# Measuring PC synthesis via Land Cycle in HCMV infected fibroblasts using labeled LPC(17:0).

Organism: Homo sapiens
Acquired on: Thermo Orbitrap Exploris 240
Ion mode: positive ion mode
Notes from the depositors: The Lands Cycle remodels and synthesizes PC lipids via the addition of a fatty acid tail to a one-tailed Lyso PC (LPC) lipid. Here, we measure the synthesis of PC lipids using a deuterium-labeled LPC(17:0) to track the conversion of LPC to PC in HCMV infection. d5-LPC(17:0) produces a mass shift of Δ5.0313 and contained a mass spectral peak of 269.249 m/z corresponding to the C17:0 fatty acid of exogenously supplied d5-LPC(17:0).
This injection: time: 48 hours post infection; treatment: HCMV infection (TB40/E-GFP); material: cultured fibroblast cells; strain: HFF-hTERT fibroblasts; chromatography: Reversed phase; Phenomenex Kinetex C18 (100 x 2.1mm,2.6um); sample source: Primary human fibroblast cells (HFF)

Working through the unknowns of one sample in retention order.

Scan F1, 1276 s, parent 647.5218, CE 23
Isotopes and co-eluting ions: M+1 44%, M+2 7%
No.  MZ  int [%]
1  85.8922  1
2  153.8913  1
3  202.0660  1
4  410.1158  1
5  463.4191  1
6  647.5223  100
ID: The ion is C38H72NaO6+. This ion alone may not settle the call.

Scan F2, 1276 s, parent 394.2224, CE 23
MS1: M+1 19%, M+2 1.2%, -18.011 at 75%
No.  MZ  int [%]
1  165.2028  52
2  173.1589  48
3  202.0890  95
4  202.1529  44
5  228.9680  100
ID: Tentative composition C21H32NO6+. A better scan would help confirm this. Some main peaks are unassigned, so the spectrum may be mixed.

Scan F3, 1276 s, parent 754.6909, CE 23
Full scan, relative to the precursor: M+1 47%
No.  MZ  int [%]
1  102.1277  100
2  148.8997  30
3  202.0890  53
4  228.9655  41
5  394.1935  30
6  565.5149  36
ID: The ion is C46H92NO6+.

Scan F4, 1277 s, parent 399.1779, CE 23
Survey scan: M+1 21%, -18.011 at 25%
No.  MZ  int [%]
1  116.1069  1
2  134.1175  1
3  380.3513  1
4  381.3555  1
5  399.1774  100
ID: Tentative composition C21H28NaO6+. This ion alone may not settle the call.

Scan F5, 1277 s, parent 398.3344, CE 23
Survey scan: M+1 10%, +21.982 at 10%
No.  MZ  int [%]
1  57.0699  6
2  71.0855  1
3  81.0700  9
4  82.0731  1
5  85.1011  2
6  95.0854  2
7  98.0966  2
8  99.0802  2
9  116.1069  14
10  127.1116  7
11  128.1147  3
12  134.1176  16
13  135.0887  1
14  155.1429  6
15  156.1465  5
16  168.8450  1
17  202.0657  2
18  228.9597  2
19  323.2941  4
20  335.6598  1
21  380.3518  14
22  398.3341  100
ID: The ion is C24H45O4+. The selected precursor is its M+1 isotope peak.

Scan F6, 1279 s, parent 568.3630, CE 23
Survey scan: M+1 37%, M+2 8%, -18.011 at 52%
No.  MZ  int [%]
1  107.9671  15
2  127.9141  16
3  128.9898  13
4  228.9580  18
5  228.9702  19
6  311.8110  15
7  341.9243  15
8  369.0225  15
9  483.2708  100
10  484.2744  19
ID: Tentative composition C34H50NO6+. A better scan would help confirm this.

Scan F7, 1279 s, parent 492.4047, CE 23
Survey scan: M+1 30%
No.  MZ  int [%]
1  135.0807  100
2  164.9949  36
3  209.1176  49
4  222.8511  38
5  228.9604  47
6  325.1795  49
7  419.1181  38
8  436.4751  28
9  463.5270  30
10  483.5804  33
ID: Tentative composition C30H54NO4+. Some main peaks are unassigned, so the spectrum may be mixed.

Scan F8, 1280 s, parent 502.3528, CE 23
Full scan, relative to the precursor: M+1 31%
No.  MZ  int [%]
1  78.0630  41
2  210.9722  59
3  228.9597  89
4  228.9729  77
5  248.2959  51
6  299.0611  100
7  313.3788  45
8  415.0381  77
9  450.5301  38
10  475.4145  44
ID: Reads as siloxane background ion. A better scan would help confirm this. (p = 0.93)
